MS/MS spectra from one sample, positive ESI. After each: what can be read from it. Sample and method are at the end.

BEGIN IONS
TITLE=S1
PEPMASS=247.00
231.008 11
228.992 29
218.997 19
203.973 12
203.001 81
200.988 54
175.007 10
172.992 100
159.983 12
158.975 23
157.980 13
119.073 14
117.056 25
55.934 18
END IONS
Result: Likely inorganic or metal-containing ion. This scan alone may not settle the call. Retention 450 s.

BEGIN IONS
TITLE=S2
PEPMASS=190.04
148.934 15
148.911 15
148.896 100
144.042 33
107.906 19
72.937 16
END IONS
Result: Likely inorganic or metal-containing ion. Retention 451 s.

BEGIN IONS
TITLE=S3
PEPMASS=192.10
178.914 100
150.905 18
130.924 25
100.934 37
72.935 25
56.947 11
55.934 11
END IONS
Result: Likely inorganic or metal-containing ion. This scan alone may not settle the call. Retention 452 s.

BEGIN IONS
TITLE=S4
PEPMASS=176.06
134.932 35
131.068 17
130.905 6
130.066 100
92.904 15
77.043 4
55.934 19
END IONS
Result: Likely inorganic or metal-containing ion. This scan alone may not settle the call. Retention 454 s.

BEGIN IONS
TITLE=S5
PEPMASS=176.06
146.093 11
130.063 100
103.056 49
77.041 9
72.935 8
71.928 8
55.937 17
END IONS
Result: Likely inorganic or metal-containing ion. This scan alone may not settle the call. Retention 451 s.

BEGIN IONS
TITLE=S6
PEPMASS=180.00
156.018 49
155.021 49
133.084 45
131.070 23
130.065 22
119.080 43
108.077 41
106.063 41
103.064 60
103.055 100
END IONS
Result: Likely inorganic or metal-containing ion. This scan alone may not settle the call. Retention 450 s.

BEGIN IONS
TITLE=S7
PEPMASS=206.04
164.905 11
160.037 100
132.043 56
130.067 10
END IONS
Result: Likely inorganic or metal-containing ion. This scan alone may not settle the call. Retention 451 s.

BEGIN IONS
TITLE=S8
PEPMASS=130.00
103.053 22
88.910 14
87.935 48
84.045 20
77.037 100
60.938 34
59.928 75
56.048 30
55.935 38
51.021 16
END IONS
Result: Likely inorganic or metal-containing ion. This scan alone may not settle the call. Retention 452 s.

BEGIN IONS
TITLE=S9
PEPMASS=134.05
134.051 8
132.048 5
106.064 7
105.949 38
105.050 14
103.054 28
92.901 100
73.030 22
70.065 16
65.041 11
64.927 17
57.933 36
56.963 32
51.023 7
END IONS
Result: Likely inorganic or metal-containing ion. This scan alone may not settle the call. Retention 451 s.

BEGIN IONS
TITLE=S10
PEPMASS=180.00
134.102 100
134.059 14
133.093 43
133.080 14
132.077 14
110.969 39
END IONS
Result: Likely inorganic or metal-containing ion. This scan alone may not settle the call. Retention 453 s.

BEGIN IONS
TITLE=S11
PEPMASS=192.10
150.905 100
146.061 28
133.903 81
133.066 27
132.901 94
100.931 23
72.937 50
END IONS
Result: Likely inorganic or metal-containing ion. This scan alone may not settle the call. Retention 449 s.

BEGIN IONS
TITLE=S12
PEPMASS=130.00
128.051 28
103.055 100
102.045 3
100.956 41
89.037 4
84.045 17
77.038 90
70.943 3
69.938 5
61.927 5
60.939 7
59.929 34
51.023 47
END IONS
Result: Likely inorganic or metal-containing ion. This scan alone may not settle the call. Retention 450 s.

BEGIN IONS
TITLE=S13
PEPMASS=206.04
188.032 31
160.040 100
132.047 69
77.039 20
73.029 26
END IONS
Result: Likely inorganic or metal-containing ion. This scan alone may not settle the call. Retention 449 s.

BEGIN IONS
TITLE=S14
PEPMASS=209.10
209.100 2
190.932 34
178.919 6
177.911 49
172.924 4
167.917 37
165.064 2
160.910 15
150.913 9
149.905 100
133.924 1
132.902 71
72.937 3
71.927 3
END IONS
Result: Likely inorganic or metal-containing ion. Retention 453 s.

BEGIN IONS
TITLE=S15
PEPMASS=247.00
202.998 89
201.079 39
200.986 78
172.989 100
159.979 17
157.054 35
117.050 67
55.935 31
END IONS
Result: Likely inorganic or metal-containing ion. This scan alone may not settle the call. Retention 453 s.

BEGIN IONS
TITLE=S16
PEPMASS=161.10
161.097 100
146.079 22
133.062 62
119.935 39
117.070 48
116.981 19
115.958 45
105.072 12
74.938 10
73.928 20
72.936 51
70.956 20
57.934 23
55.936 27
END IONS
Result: Likely inorganic or metal-containing ion. This scan alone may not settle the call. Retention 452 s.

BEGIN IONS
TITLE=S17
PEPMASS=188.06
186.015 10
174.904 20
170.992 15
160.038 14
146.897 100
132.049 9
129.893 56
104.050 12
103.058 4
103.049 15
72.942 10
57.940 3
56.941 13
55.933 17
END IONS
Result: Likely inorganic or metal-containing ion. Retention 451 s.

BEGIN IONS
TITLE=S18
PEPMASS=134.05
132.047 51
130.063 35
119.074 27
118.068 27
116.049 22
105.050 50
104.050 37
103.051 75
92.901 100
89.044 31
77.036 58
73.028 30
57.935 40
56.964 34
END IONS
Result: Likely inorganic or metal-containing ion. This scan alone may not settle the call. Retention 449 s.

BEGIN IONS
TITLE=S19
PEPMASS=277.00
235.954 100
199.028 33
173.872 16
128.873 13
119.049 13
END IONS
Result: Likely inorganic or metal-containing ion. This scan alone may not settle the call. Retention 452 s.

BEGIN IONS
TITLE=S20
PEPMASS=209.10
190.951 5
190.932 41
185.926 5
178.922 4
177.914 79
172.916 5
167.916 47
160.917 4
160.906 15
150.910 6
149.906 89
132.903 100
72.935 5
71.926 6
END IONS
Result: Likely inorganic or metal-containing ion. Retention 450 s.

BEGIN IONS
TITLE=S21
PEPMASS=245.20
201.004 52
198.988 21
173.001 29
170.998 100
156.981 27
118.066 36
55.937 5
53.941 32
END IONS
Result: Likely inorganic or metal-containing ion. This scan alone may not settle the call. Retention 450 s.

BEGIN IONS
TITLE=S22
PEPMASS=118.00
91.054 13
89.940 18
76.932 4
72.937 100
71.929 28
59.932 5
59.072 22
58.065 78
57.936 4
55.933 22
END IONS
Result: Likely inorganic or metal-containing ion. Retention 450 s.

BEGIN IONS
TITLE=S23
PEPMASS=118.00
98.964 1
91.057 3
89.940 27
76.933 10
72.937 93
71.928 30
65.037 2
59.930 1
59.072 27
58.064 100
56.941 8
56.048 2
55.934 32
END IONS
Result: Likely inorganic or metal-containing ion. Retention 452 s.

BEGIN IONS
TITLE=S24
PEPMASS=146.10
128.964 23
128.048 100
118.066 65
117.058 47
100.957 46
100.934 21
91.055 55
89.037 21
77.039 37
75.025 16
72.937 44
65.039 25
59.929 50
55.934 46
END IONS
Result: Likely inorganic or metal-containing ion. This scan alone may not settle the call. Retention 449 s.

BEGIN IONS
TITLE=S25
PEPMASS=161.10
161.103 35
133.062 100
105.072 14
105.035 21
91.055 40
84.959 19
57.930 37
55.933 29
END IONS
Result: Likely inorganic or metal-containing ion. This scan alone may not settle the call. Retention 449 s.

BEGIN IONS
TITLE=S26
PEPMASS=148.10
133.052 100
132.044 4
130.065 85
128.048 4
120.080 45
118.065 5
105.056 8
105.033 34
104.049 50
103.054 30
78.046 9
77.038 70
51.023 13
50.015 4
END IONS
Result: Likely inorganic or metal-containing ion. This scan alone may not settle the call. Retention 451 s.

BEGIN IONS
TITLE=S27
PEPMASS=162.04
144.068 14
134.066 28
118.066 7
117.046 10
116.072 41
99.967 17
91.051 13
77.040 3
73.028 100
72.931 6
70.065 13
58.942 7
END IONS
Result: No confident formula. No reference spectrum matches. Retention 451 s.

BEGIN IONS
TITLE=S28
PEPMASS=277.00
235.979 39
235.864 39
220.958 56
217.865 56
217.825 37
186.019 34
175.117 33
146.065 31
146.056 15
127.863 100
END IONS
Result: Likely inorganic or metal-containing ion. This scan alone may not settle the call. Retention 450 s.

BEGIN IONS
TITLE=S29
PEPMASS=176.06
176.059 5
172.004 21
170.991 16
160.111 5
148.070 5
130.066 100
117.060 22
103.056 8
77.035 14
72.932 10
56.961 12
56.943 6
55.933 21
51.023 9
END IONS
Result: Likely inorganic or metal-containing ion. This scan alone may not settle the call. Retention 448 s.

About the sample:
Acquired on: ABI Sciex 5600 TripleTOF
Preparation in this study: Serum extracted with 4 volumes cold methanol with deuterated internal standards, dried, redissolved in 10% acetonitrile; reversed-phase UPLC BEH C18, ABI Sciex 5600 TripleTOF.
Run type: standard
Run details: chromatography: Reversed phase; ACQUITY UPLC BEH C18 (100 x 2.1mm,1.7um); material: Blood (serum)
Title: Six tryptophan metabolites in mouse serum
